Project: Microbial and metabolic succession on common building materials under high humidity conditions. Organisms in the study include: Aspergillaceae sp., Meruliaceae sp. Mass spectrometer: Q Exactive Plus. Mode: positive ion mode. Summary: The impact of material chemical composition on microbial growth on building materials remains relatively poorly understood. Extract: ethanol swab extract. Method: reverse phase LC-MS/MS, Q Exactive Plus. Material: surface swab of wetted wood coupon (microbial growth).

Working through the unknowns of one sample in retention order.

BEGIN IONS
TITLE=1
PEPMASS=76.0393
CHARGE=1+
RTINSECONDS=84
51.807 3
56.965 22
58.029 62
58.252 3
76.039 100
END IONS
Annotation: Precursor loses H2O to 58.029. [M+H]+ of C2H5NO2, probably Glycine, NCC(=O)O. Class: Carboxylic acids and derivatives.
Structure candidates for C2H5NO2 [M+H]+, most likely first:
- Glycine, NCC(=O)O 0.76
- 2-hydroxyacetamide, NC(=O)CO 0.08
- Acetohydroxamic acid, CC(=O)NO 0.04
- not listed 0.12

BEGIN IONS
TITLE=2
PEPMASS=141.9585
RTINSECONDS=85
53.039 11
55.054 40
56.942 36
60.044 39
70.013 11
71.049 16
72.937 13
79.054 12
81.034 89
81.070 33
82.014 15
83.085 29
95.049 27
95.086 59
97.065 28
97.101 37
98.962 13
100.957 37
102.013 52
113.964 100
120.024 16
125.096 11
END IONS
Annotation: Probably not a sample metabolite as such: iron adduct ion, FeC3H4NO2+. A better scan would help confirm this.

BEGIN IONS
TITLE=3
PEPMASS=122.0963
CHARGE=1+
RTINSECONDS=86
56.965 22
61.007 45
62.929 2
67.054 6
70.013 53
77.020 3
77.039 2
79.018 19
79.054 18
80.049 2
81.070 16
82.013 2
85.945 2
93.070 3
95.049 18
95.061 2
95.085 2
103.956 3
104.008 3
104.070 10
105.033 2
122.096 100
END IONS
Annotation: Ion formula probably C8H12N+. The call may need more than this one scan.

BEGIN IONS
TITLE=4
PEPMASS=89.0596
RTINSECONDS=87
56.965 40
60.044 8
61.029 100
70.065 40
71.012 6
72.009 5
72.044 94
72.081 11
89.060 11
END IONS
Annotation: Precursor loses C2H4 to 61.029. Low-mass fragments fit 61.029 C2H5O2+, 60.044 C2H6NO+.

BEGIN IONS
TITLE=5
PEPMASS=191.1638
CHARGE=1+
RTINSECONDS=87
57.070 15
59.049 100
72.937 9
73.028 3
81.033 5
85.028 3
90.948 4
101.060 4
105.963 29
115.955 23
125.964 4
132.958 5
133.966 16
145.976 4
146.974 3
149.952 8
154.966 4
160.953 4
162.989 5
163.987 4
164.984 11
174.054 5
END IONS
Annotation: Main product ions: 101.060 C5H9O2+, 59.049 C3H7O+, 57.070 C4H9+. Ion C10H23O3+, likely [M+H]+ of C10H22O3; structure open.

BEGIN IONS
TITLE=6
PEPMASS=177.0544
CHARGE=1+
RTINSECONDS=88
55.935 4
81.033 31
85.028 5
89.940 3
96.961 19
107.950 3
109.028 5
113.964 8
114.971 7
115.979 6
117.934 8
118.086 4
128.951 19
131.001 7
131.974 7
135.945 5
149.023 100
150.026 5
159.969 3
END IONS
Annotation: Precursor loses C2H4 to 149.023. Tentatively Monoethyl phthalate, CCOC(=O)c1ccccc1C(=O)O (C10H10O4, [M+H-H2O]+).
Structure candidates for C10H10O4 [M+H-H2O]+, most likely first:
- Monoethyl phthalate, CCOC(=O)c1ccccc1C(=O)O 0.50
- not listed 0.50

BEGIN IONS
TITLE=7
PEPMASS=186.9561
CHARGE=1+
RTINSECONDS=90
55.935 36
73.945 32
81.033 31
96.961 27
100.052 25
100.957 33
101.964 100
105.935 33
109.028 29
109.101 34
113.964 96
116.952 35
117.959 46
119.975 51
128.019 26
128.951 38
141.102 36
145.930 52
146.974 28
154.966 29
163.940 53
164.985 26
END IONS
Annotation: Reads as inorganic or metal-containing ion. A better scan would help confirm this.

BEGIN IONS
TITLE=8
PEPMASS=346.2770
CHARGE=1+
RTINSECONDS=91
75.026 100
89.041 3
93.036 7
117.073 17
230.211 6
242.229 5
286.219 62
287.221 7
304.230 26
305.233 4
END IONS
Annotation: Precursor loses C3H6 to 304.230. Ranked ion formulas (unconfirmed): C19H40NO2S+ (82% of fragment height). The first would be C19H39NO2S as [M+H]+.

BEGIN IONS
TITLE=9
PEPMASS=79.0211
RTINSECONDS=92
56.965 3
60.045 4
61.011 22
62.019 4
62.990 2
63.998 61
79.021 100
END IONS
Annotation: Precursor loses H2O to 61.011. [M+H]+ of C2H6OS; probably Dimethyl sulfoxide, C[S+](C)[O-] or a near isomer.
Structure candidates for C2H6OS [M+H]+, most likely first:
- Dimethyl sulfoxide, C[S+](C)[O-] 0.39
- not listed 0.61

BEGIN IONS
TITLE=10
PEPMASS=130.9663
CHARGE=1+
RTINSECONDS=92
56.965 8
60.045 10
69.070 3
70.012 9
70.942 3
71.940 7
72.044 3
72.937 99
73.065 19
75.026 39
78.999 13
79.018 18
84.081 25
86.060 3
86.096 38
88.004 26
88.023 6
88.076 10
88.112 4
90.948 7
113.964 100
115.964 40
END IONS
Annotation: Probably not a sample metabolite as such: iron adduct ion, FeC2H5NO2+.

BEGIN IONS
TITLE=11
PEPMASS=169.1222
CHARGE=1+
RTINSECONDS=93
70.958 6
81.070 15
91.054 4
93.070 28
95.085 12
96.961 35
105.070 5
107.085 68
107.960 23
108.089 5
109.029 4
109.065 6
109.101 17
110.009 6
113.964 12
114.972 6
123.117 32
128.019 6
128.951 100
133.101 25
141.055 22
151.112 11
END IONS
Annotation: Precursor loses H2O to 151.112, 2 H2O to 133.101, CH2O2 to 123.117, C2H4O2 to 109.101. Fragments: 133.101 C10H13+, 123.117 C9H15+, 109.101 C8H13+, 107.085 C8H11+, 93.070 C7H9+, 81.070 C6H9+. Ion C10H17O2+, likely [M+H]+ of C10H16O2; structure open.

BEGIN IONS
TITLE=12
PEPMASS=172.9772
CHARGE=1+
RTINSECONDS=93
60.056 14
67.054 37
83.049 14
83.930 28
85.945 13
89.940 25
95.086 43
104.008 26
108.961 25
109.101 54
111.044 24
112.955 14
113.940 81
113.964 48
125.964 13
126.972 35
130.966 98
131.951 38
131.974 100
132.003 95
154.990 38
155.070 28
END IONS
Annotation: Probably not a sample metabolite as such: iron adduct ion, FeC4H7NO3+.

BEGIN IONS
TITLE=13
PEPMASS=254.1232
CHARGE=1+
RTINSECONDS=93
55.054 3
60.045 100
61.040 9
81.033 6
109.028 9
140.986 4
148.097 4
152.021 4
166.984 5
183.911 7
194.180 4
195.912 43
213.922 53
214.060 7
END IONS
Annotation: The ion is C9H20NO7+. A better scan would help confirm this.

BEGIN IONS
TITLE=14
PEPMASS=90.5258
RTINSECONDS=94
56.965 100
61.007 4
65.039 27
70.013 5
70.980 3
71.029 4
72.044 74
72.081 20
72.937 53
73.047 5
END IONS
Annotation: Unassigned.

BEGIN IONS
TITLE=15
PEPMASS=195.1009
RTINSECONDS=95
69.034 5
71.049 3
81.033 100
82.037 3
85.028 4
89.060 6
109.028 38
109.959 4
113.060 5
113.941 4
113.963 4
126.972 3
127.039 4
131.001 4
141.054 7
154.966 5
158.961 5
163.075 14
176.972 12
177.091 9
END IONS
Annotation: Precursor loses CH4O to 163.075. Ion C11H15O3+, likely [M+H]+ of C11H14O3; structure open.

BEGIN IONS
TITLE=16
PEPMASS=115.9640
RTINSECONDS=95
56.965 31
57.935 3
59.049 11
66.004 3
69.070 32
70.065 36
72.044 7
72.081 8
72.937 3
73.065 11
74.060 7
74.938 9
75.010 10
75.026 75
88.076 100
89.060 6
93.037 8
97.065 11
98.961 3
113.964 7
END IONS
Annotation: Unknown.

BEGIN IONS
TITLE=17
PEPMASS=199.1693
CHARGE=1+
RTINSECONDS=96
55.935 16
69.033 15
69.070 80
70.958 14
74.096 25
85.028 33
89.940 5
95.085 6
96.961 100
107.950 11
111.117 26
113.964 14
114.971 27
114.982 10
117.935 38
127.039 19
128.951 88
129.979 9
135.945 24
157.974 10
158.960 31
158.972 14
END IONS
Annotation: Peaks explained: 85.028 C4H5O2+, 69.070 C5H9+. Ion formula probably C12H23O2+. Some main peaks are unassigned, so the spectrum may be mixed.

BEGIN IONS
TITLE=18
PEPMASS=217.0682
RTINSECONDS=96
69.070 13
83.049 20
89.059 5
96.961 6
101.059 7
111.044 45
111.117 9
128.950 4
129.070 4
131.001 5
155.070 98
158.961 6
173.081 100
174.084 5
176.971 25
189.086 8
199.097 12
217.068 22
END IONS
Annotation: The ion is C7H14NaO6+. Another ion of the same compound would help confirm this.

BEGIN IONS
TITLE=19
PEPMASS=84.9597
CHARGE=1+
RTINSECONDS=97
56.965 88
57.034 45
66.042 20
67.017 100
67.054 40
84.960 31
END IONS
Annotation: Precursor loses CO to 56.965.

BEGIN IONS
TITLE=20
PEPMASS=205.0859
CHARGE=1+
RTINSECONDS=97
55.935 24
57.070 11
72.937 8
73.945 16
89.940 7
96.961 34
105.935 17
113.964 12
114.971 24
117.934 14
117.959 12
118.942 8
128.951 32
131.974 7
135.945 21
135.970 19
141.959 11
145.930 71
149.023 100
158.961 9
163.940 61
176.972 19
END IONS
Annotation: Precursor loses C4H8 to 149.023. Tentatively Monobutyl phthalate, CCCCOC(=O)c1ccccc1C(=O)O (C12H14O4, [M+H-H2O]+). Some main peaks are unassigned, so the spectrum may be mixed.

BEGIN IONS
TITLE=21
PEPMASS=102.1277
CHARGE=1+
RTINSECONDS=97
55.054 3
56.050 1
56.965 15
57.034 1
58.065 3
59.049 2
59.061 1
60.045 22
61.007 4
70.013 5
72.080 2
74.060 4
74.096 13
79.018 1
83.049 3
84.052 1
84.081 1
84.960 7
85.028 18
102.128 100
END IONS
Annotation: Precursor loses C2H4 to 74.096. Peaks explained: 74.096 C4H12N+, 58.065 C3H8N+, 55.054 C4H7+. The ion is C6H16N+.

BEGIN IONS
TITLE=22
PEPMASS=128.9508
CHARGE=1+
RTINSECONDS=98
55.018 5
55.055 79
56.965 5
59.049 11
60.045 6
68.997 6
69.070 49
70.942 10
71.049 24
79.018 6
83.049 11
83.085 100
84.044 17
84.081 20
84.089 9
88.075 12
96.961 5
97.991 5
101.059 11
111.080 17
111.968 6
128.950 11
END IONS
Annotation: Not annotated.
